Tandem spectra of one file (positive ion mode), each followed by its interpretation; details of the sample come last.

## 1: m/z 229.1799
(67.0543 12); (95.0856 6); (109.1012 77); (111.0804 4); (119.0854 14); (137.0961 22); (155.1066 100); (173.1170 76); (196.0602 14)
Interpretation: By mass alone: 173.1170 C9H17O3+, 155.1066 C9H15O2+, 109.1012 C8H13+, 95.0856 C7H11+, 67.0543 C5H7+. Observed at 350 s.

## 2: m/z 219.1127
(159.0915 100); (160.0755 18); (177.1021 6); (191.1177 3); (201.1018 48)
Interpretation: By mass alone: 159.0915 C10H11N2+. Commonly read as 159.0915 (tryptophan immonium), though other structures fit. Observed at 353 s.

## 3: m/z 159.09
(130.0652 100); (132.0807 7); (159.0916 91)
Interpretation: By mass alone: 132.0807 C9H10N+, 130.0652 C9H8N+. Commonly read as 130.0652 (indole methylene), though other structures fit. Observed at 354 s.

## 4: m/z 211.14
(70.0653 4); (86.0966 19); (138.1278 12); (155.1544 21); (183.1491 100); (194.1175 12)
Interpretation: By mass alone: 155.1544 C9H19N2+, 138.1278 C9H16N+, 86.0966 C5H12N+. Commonly read as 86.0966 (leucine or isoleucine immonium), though other structures fit. Observed at 358 s.

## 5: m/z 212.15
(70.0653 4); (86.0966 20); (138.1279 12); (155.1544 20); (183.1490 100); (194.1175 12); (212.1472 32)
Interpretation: Unassigned. Observed at 359 s.

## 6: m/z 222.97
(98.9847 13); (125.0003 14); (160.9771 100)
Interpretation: Reads as calcium adduct ion (CaC8H6NO2Cl+). Estimated probability 0.63. Observed at 376 s.

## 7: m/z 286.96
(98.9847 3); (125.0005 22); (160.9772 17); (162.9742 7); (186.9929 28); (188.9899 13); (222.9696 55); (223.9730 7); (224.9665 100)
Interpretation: Likely inorganic or metal-containing ion. Estimated probability 0.80. Observed at 377 s.

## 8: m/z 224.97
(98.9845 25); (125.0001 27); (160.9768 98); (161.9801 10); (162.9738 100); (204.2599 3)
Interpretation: Likely inorganic or metal-containing ion. Estimated probability 0.80. Observed at 381 s.

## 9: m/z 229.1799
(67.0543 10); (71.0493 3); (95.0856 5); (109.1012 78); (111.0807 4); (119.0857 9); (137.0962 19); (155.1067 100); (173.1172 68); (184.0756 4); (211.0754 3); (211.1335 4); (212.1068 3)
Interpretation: By mass alone: 173.1172 C9H17O3+, 155.1067 C9H15O2+, 109.1012 C8H13+, 67.0543 C5H7+. Observed at 392 s.

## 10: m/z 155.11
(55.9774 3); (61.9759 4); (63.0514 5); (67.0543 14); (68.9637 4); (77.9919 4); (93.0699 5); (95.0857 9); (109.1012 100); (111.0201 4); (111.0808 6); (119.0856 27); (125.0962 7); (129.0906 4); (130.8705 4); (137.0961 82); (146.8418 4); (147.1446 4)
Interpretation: Unassigned. Observed at 393 s.

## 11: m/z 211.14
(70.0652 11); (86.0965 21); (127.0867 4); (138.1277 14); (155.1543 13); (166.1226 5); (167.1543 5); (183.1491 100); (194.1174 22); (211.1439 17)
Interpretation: By mass alone: 155.1543 C9H19N2+, 138.1277 C9H16N+, 86.0965 C5H12N+, 70.0652 C4H8N+. Commonly read as 86.0965 (leucine or isoleucine immonium), though other structures fit. Observed at 395 s.

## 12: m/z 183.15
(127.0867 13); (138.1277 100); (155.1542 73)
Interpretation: By mass alone: 155.1542 C9H19N2+, 138.1277 C9H16N+, 127.0867 C6H11N2O+. Observed at 396 s.

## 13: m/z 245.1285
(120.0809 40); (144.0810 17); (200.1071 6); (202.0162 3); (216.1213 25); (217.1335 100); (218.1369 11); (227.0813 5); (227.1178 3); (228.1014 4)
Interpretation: By mass alone: 144.0810 C10H10N+, 120.0809 C8H10N+. Commonly read as 120.0809 (phenylalanine immonium), though other structures fit. Observed at 402 s.

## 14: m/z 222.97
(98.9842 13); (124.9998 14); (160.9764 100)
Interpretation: Reads as calcium adduct ion (CaC8H6NO2Cl+). Estimated probability 0.63. Observed at 409 s.

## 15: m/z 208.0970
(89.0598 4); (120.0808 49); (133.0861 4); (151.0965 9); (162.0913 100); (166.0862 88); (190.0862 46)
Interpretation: By mass alone: 166.0862 C9H12NO2+, 120.0808 C8H10N+. Commonly read as 120.0808 (phenylalanine immonium), though other structures fit. Observed at 410 s.

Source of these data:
Source given for the study: Bacteria
Instrument: LTQ Orbitrap
Sample metadata: strain: isolate KP128; material: fermentation extract (cells and resin, ethyl acetate); medium: ISP-2 broth with sea salt; method: LTQ Orbitrap positive mode
Project: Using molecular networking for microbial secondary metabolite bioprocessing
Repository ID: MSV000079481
